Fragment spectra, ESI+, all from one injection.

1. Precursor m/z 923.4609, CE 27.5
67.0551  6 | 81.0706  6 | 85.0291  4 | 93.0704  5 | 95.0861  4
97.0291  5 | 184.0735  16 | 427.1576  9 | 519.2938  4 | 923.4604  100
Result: Fragments with one fitting formula: 97.0291 C5H5O2+, 95.0861 C7H11+, 93.0704 C7H9+, 85.0291 C4H5O2+, 81.0706 C6H9+.

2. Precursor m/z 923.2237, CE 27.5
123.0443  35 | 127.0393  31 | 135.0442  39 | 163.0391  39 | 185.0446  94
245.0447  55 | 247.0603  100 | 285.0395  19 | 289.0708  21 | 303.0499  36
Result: Fragments with one fitting formula: 127.0393 C6H7O3+, 123.0443 C7H7O2+.

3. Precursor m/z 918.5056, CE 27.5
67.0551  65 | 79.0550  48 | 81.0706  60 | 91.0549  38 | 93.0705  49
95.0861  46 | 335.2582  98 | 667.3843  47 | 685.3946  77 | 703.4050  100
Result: C45H76NO18+; most likely C45H72O18 as [M+NH4]+. No structure assigned. Estimated probability 0.78.
Peak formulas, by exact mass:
- 67.0551 = C5H7+
- 79.0550 = C6H7+
- 81.0706 = C6H9+
- 91.0549 = C7H7+
- 93.0705 = C7H9+
- 95.0861 = C7H11+
- 335.2582 = C21H35O3+

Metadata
Organism listed for the study: Pleuropterus multiflorus
Mass spectrometer: Q Exactive
Project: Reference metabolome of Pleuropterus multiflorus, several tissues, redundant spectra removed
